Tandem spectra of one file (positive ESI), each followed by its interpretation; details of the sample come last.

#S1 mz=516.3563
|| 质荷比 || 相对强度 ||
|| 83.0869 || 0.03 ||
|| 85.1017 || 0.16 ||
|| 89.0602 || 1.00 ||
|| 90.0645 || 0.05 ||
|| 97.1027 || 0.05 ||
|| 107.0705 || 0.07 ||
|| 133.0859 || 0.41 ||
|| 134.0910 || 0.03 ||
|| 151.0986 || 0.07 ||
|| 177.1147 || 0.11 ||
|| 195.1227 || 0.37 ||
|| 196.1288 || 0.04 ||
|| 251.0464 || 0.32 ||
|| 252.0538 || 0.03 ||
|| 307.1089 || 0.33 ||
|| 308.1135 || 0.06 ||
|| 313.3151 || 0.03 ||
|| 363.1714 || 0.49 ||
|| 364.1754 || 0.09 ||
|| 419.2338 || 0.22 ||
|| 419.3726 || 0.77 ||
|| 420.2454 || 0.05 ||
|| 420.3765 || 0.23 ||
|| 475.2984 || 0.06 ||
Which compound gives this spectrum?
[M+NH4]+ of C24H50O8S; a weak lead is CCCCCCCCCCCCCCCCOCCOCCOCCOCCOS(=O)(=O)O or something close to it. Confidence 0.61. Eluted at 389 s.
Peak assignments: m/z 85.1017 C6H13+ | m/z 89.0602 C4H9O2+ | m/z 107.0705 C4H11O3+ | m/z 133.0859 C6H13O3+ | m/z 177.1147 C11H15NO+• | m/z 195.1227 C8H19O5+ | m/z 419.3726 C24H51O5+ loss of H3NO3S
Structure candidates for C24H50O8S [M+NH4]+, most likely first: CCCCCCCCCCCCCCCCOCCOCCOCCOCCOS(=O)(=O)O, p=0.61 | none of these, p=0.39

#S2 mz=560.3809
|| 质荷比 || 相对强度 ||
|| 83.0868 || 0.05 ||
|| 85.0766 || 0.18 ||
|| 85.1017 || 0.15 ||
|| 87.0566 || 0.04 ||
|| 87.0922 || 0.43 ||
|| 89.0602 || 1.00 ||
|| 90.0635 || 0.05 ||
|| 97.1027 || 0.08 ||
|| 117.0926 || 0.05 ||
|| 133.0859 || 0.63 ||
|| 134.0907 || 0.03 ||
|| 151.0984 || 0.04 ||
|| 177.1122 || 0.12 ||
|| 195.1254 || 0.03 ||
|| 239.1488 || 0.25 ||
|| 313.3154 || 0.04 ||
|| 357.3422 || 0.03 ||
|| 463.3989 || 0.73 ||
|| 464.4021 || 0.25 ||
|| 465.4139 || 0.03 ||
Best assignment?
[M+NH4]+ of C26H54O9S; a weak lead is CCCCCCCCCCCCCCCCOCCOCCOCCOCCOCCOS(=O)(=O)O or something close to it. Confidence 0.55. Eluted at 390 s.
Peak assignments: m/z 85.1017 C6H13+ | m/z 89.0602 C4H9O2+ | m/z 133.0859 C6H13O3+ | m/z 177.1122 C8H17O4+ | m/z 239.1488 C10H23O6+ | m/z 463.3989 C26H55O6+ loss of H3NO3S
Structure candidates for C26H54O9S [M+NH4]+, most likely first: CCCCCCCCCCCCCCCCOCCOCCOCCOCCOCCOS(=O)(=O)O, p=0.55 | CCCCCCCCC(CCCCCC)COCCOCCOCCOCCOCCOS(=O)(=O)O, p=0.05 | none of these, p=0.40

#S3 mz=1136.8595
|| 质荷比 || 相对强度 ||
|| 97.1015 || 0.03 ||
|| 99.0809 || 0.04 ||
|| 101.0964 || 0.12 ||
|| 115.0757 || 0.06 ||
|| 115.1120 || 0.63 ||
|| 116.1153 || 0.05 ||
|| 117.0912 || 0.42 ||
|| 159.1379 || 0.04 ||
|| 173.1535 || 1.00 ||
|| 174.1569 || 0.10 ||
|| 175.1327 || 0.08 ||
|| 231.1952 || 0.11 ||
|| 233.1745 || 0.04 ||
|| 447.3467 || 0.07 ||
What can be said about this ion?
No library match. Formula: undetermined. Fragments with one fitting formula: 117.0912 C6H13O2+, 115.1120 C7H15O+, 115.0757 C6H11O2+, 101.0964 C6H13O+. Eluted at 384 s.

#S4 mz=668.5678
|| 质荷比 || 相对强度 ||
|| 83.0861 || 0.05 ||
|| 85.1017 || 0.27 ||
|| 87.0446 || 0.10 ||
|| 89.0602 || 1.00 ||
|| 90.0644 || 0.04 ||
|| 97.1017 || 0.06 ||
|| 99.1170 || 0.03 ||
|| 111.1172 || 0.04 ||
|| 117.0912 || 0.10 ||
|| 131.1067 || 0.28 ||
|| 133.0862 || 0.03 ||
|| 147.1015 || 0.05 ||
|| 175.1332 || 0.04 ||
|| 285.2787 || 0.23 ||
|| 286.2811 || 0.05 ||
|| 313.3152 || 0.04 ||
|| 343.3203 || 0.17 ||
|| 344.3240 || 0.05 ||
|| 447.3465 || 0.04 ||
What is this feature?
Tentative composition C36H78NO9+. Confidence 0.53. Eluted at 388 s.
Peak assignments: m/z 83.0861 C6H11+ | m/z 85.1017 C6H13+ | m/z 87.0446 C4H7O2+ | m/z 97.1017 C7H13+ | m/z 111.1172 C8H15+ | m/z 117.0912 C6H13O2+ | m/z 131.1067 C7H15O2+ | m/z 147.1015 C7H15O3+ | m/z 175.1332 C9H19O3+ | m/z 285.2787 C18H37O2+ | m/z 343.3203 C21H43O3+

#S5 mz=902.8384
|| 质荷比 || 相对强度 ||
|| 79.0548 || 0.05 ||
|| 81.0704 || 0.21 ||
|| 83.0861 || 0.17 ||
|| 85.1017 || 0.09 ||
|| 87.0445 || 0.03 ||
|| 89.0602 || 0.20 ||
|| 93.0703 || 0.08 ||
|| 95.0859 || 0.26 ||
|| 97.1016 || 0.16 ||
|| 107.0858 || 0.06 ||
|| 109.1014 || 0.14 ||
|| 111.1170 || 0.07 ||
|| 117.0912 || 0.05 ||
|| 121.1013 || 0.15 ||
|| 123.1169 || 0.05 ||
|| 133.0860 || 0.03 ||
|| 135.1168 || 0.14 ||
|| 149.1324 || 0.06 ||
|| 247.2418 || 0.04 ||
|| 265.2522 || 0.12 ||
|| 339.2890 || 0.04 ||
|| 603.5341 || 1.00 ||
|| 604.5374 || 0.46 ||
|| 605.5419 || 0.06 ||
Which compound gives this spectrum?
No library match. Formula: undetermined. Fragments with one fitting formula: 149.1324 C11H17+, 135.1168 C10H15+, 121.1013 C9H13+, 117.0912 C6H13O2+, 111.1170 C8H15+, 109.1014 C8H13+, 107.0858 C8H11+, 97.1016 C7H13+, 95.0859 C7H11+, 93.0703 C7H9+, 89.0602 C4H9O2+, 85.1017 C6H13+, 83.0861 C6H11+, 81.0704 C6H9+. Eluted at 383 s.

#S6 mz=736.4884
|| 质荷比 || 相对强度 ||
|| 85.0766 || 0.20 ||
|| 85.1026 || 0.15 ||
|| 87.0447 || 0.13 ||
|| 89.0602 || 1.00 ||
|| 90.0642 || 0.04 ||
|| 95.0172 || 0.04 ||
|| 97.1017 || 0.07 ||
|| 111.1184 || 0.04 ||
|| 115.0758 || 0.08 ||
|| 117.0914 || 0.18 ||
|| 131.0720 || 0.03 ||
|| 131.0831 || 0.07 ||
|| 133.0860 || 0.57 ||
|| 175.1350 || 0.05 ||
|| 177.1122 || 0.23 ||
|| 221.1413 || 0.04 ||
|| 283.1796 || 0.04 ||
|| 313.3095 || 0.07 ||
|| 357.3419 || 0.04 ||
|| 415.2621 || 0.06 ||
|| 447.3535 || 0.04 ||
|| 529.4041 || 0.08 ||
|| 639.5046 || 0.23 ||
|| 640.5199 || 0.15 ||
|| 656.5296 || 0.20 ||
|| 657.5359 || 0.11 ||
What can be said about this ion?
[M+NH4]+ of C34H70O13S; a weak lead is CCCCCCCCCCCCCCCCOCCOCCOCCOCCOCCOCCOCCOCCOCCOS(=O)(=O)O or something close to it. Confidence 0.55. Eluted at 394 s.
Peak assignments: m/z 87.0447 C4H7O2+ | m/z 89.0602 C4H9O2+ | m/z 95.0172 C2H7O2S+ | m/z 97.1017 C7H13+ | m/z 115.0758 C6H11O2+ | m/z 117.0914 C6H13O2+ | m/z 133.0860 C6H13O3+ | m/z 177.1122 C8H17O4+ | m/z 313.3095 C20H41O2+ | m/z 639.5046 C34H71O10+ loss of H3NO3S
Structure candidates for C34H70O13S [M+NH4]+, most likely first: CCCCCCCCCCCCCCCCOCCOCCOCCOCCOCCOCCOCCOCCOCCOS(=O)(=O)O, p=0.55 | none of these, p=0.45

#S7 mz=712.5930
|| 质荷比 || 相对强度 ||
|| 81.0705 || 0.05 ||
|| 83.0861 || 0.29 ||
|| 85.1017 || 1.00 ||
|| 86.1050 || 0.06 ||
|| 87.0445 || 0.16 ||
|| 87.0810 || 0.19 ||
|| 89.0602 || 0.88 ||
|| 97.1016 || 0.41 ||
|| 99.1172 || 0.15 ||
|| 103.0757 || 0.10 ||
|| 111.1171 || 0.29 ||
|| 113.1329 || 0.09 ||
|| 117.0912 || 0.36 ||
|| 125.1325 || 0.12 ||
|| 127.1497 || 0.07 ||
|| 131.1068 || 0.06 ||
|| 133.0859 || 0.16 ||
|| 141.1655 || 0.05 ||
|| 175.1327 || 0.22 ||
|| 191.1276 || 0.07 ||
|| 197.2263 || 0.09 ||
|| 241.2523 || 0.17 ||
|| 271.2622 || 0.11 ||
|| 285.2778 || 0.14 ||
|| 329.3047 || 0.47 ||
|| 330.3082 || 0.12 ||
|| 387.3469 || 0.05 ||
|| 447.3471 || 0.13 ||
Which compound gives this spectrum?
C38H82NO10+; most likely C38H78O10 as [M+NH4]+. No structure assigned. Confidence 0.74. Eluted at 384 s.
Peak assignments: m/z 81.0705 C6H9+ | m/z 83.0861 C6H11+ | m/z 85.1017 C6H13+ | m/z 87.0445 C4H7O2+ | m/z 87.0810 C5H11O+ | m/z 97.1016 C7H13+ | m/z 99.1172 C7H15+ | m/z 103.0757 C5H11O2+ | m/z 111.1171 C8H15+ | m/z 113.1329 C8H17+ | m/z 117.0912 C6H13O2+ | m/z 125.1325 C9H17+ | m/z 131.1068 C7H15O2+ | m/z 175.1327 C9H19O3+ | m/z 191.1276 C9H19O4+ | m/z 197.2263 C14H29+ | m/z 241.2523 C16H33O+ | m/z 329.3047 C20H41O3+ | m/z 387.3469 C23H47O4+
Structure candidates for C38H78O10 [M+NH4]+, most likely first: CCCCCCCCCCCCCCOCCOCCOCCOC(C)COC(C)COC(C)COC(C)COC(C)COC(C)CO (in silico), p=0.08 | CCCCCCCCCCCCCCOCC(C)OCC(C)OCC(C)OCC(C)OCC(C)OCC(C)OCCOCCOCCO, p=0.06 | none of these, p=0.86

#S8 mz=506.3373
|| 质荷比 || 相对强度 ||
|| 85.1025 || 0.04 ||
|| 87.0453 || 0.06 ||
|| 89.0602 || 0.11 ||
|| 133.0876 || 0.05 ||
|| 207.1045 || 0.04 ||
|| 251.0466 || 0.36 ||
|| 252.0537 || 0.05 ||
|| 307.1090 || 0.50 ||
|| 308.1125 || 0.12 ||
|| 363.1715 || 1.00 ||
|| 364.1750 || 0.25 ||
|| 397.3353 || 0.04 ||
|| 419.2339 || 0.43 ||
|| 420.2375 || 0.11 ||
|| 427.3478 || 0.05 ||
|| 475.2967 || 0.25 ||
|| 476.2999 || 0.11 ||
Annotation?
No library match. Ranked ion formulas (unconfirmed): C31H44N3O3+, score 0.21. Precursor loses CH5N to 475.2967. Fragments with one fitting formula: 89.0602 C4H9O2+. Eluted at 388 s.

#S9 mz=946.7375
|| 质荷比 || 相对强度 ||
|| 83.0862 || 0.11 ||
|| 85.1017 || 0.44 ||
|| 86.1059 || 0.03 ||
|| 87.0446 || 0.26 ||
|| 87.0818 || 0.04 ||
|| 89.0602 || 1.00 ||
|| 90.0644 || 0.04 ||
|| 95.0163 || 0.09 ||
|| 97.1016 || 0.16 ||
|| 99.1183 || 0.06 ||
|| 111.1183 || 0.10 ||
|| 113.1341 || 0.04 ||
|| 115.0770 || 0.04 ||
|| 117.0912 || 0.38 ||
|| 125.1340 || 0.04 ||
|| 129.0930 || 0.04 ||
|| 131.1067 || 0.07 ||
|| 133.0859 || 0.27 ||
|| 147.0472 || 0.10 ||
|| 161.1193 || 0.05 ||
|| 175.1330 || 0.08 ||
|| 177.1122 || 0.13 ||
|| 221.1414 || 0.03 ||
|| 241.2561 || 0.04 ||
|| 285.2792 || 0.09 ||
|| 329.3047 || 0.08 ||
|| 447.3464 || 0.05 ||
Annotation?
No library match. Formula: undetermined. Fragments with one fitting formula: 133.0859 C6H13O3+, 131.1067 C7H15O2+, 117.0912 C6H13O2+, 97.1016 C7H13+, 89.0602 C4H9O2+, 87.0446 C4H7O2+, 85.1017 C6H13+, 83.0862 C6H11+. Eluted at 381 s.

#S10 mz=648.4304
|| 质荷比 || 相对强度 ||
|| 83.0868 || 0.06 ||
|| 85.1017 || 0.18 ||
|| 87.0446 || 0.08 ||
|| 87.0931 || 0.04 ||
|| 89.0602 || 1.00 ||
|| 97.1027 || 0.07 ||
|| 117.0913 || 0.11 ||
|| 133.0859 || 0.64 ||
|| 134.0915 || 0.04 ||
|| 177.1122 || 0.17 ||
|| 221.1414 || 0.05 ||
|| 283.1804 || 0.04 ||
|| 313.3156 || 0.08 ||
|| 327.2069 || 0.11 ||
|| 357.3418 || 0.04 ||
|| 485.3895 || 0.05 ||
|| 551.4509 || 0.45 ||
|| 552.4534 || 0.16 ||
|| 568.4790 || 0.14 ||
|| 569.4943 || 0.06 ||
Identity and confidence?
Tentative composition C33H62NO11+. The call may need more than this one scan. Confidence 0.62. Eluted at 393 s.
Peak assignments: m/z 85.1017 C6H13+ | m/z 87.0446 C4H7O2+ | m/z 89.0602 C4H9O2+ | m/z 117.0913 C6H13O2+ | m/z 133.0859 C6H13O3+ | m/z 177.1122 C8H17O4+

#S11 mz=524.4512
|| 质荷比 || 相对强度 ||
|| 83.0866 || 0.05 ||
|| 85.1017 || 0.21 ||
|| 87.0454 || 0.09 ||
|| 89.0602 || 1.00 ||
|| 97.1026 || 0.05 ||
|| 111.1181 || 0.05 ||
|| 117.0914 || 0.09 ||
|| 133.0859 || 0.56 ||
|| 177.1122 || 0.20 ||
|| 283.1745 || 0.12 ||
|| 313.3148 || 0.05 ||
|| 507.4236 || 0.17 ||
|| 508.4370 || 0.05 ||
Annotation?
[M+NH4]+ of C28H58O7; a weak lead is CCCCCCCCCCCCCCCCOCCOCCOCCOCCOCCOCCO or something close to it. Confidence 0.57. Eluted at 393 s.
Peak assignments: m/z 83.0866 C6H11+ | m/z 85.1017 C6H13+ | m/z 117.0914 C6H13O2+ | m/z 283.1745 C12H27O7+
Structure candidates for C28H58O7 [M+NH4]+, most likely first: CCCCCCCCCCCCCCCCOCCOCCOCCOCCOCCOCCO, p=0.57 | none of these, p=0.43

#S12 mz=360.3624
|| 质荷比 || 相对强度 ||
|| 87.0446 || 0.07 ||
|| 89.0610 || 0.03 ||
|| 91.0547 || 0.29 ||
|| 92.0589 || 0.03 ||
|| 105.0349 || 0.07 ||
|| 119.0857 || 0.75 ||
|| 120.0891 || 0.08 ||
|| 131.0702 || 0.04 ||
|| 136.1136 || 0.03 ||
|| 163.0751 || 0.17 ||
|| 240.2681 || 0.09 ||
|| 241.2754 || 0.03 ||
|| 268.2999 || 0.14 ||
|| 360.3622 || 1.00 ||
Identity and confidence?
C25H46N+; most likely C25H46N as [M]+. No structure assigned. A better scan would help confirm this. Confidence 0.91. Eluted at 386 s.
Peak assignments: m/z 91.0547 C7H7+ | m/z 119.0857 C9H11+ | m/z 240.2681 C16H34N+ | m/z 268.2999 C18H38N+ loss of C7H8 | m/z 360.3622 C25H46N+ (precursor)
Structure candidates for C25H46N [M]+, most likely first: (4-ethylphenyl)methyl-dimethyl-tetradecylazanium, CCCCCCCCCCCCCC[N+](C)(C)Cc1ccc(CC)cc1, p=0.42 | none of these, p=0.58

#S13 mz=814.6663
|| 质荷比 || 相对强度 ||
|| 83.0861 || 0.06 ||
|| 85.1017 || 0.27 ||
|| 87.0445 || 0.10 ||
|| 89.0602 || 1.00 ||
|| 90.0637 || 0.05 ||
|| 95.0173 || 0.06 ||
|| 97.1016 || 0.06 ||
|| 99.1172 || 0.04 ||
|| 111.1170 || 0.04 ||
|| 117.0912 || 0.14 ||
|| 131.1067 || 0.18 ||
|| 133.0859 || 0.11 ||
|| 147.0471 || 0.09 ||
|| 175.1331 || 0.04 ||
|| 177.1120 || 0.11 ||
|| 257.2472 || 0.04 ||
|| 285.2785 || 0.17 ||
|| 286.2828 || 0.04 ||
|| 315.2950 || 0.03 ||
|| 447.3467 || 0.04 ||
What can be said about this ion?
[M+NH4]+ of C43H88O12; a weak lead is CCCCCCCCCCCCCCCCCCOCCOCCOCCCCCOCCOCCOCCOCCOCCOCCOCCOCCO or something close to it. Confidence 0.51. Eluted at 388 s.
Peak assignments: m/z 83.0861 C6H11+ | m/z 85.1017 C6H13+ | m/z 87.0445 C4H7O2+ | m/z 97.1016 C7H13+ | m/z 99.1172 C7H15+ | m/z 111.1170 C8H15+ | m/z 117.0912 C6H13O2+ | m/z 131.1067 C7H15O2+ | m/z 285.2785 C18H37O2+ | m/z 447.3467 C28H47O4+

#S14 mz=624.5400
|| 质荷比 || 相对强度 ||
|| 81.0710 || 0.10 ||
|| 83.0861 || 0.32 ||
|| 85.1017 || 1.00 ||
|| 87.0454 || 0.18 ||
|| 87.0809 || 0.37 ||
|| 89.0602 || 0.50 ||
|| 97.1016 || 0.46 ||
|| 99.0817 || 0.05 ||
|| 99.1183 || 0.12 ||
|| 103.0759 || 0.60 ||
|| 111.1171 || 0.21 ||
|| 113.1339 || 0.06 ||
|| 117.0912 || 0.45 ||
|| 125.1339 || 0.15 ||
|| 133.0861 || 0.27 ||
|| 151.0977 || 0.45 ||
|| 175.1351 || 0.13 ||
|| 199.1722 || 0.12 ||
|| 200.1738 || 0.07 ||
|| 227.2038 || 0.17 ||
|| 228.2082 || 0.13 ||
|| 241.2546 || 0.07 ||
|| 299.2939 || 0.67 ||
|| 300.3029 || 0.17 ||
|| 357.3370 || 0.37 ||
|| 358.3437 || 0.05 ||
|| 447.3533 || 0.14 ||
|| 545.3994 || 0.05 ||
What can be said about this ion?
[M+NH4]+ of C34H70O8; a weak lead is CCCCCCCCCCCCCCCOCC(C)OCC(C)OCC(C)OCC(C)OCC(C)OCCOCCO or something close to it. Class: Organooxygen compounds. Confidence 0.51. Eluted at 393 s.
Peak assignments: m/z 81.0710 C6H9+ | m/z 83.0861 C6H11+ | m/z 85.1017 C6H13+ | m/z 87.0809 C5H11O+ | m/z 97.1016 C7H13+ | m/z 103.0759 C5H11O2+ | m/z 111.1171 C8H15+ | m/z 117.0912 C6H13O2+ | m/z 151.0977 C6H15O4+ | m/z 175.1351 C12H17N+• | m/z 299.2939 C19H39O2+

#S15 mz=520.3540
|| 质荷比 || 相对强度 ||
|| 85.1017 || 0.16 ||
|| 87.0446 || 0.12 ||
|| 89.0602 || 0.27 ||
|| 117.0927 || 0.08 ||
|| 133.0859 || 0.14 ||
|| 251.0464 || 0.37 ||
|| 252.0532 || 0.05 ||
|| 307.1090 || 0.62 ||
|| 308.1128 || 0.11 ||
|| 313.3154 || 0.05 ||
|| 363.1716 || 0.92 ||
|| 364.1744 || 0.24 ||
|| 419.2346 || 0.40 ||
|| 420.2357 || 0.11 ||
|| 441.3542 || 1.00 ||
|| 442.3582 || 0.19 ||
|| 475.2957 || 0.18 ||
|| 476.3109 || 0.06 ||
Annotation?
Tentative composition C30H51NO4P+. Confidence 0.68. Eluted at 391 s.
Peak assignments: m/z 85.1017 C6H13+ | m/z 251.0464 C12H12O4P+ | m/z 307.1090 C16H20O4P+ | m/z 363.1716 C20H28O4P+ | m/z 419.2346 C24H36O4P+ | m/z 475.2957 C28H44O4P+ loss of C2H7N

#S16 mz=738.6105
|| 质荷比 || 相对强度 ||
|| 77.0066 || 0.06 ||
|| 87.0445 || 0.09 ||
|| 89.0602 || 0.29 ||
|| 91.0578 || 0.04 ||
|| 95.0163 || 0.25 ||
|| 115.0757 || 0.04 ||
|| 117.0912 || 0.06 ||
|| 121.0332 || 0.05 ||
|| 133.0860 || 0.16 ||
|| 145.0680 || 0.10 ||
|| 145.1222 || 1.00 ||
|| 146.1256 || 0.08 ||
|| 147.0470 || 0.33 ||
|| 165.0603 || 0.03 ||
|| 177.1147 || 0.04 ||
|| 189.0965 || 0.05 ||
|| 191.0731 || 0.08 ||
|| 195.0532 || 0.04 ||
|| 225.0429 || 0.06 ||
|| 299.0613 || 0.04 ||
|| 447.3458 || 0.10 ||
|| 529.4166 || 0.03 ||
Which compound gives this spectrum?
Tentative composition C40H84NO10+. This ion alone may not settle the call. Confidence 0.54. Eluted at 387 s.
Peak assignments: m/z 87.0445 C4H7O2+ | m/z 117.0912 C6H13O2+ | m/z 145.1222 C8H17O2+

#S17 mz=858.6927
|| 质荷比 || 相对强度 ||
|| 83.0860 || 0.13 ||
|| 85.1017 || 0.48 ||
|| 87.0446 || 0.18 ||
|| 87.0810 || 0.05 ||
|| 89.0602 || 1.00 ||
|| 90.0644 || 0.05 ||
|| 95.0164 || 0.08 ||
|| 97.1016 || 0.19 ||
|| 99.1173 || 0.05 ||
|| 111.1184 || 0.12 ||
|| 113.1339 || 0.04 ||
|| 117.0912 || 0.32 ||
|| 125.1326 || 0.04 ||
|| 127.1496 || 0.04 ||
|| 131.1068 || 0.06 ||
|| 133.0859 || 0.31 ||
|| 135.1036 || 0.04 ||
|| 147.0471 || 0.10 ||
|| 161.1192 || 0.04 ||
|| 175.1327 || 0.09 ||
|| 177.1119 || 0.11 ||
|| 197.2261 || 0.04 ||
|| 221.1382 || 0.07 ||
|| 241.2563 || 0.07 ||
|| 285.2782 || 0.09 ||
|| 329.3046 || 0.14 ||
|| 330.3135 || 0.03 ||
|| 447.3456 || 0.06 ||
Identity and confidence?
C45H96NO13+; most likely C45H92O13 as [M+NH4]+. No structure assigned. Class: Organooxygen compounds. Confidence 0.84. Eluted at 387 s.
Peak assignments: m/z 83.0860 C6H11+ | m/z 85.1017 C6H13+ | m/z 87.0446 C4H7O2+ | m/z 87.0810 C5H11O+ | m/z 97.1016 C7H13+ | m/z 99.1173 C7H15+ | m/z 117.0912 C6H13O2+ | m/z 125.1326 C9H17+ | m/z 131.1068 C7H15O2+ | m/z 175.1327 C9H19O3+ | m/z 197.2261 C14H29+ | m/z 285.2782 C18H37O2+ | m/z 329.3046 C20H41O3+ | m/z 447.3456 C28H47O4+

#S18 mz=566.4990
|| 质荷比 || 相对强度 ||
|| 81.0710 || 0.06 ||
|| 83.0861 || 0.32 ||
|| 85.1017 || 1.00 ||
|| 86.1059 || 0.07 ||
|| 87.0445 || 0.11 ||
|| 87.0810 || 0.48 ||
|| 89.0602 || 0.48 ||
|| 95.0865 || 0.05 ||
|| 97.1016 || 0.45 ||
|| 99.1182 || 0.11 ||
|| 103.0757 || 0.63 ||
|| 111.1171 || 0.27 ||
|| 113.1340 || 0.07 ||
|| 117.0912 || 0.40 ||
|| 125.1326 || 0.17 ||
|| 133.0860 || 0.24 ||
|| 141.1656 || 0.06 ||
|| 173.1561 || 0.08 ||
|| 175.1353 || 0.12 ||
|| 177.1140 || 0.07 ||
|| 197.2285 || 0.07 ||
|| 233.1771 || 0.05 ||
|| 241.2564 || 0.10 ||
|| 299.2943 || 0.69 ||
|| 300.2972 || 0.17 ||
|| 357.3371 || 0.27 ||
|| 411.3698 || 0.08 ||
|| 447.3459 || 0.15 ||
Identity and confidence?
[M+NH4]+ of C31H64O7; a weak lead is CCCCCCCCCCCCCCCOCC(C)OCC(C)OCC(C)OCC(C)OCCOCCO or something close to it. Confidence 0.50. Eluted at 383 s.
Peak assignments: m/z 81.0710 C6H9+ | m/z 83.0861 C6H11+ | m/z 85.1017 C6H13+ | m/z 87.0445 C4H7O2+ | m/z 87.0810 C5H11O+ | m/z 95.0865 C7H11+ | m/z 97.1016 C7H13+ | m/z 103.0757 C5H11O2+ | m/z 111.1171 C8H15+ | m/z 117.0912 C6H13O2+ | m/z 125.1326 C9H17+ | m/z 175.1353 C12H17N+• | m/z 299.2943 C19H39O2+

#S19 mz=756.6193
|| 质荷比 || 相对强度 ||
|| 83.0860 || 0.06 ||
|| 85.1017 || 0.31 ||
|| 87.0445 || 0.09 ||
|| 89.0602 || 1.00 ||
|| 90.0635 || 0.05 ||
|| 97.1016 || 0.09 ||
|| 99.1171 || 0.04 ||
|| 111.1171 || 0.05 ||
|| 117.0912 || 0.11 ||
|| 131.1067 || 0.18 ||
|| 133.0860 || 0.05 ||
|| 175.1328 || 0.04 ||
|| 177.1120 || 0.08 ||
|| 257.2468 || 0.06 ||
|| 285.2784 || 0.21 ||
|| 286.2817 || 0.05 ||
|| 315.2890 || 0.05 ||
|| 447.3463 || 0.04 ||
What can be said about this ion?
C40H86NO11+; most likely C40H82O11 as [M+NH4]+. No structure assigned. Confidence 0.82. Eluted at 380 s.
Peak assignments: m/z 83.0860 C6H11+ | m/z 85.1017 C6H13+ | m/z 87.0445 C4H7O2+ | m/z 97.1016 C7H13+ | m/z 111.1171 C8H15+ | m/z 117.0912 C6H13O2+ | m/z 131.1067 C7H15O2+ | m/z 257.2468 C16H33O2+ | m/z 285.2784 C18H37O2+ | m/z 315.2890 C19H39O3+
Structure candidates for C40H82O11 [M+NH4]+, most likely first: CCCCCCCCCCCCCCOCCOCCOCCOCCOCCOCCOCCOCCOCCOCCOCCCCCC (in silico), p=0.05 | CCCCCCCCCCCCCCOCC(C)OCC(C)OCC(C)OCC(C)OCC(C)OCC(C)OCCOCCOCCOCCO, p=0.05 | none of these, p=0.90

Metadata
Listed for the study as a whole: Homo sapiens, environmental samples
Acquired on: Orbitrap (Q-Exactive)
Study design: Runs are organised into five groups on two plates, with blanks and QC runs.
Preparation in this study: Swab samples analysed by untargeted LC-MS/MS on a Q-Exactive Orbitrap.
Run details: material: swab
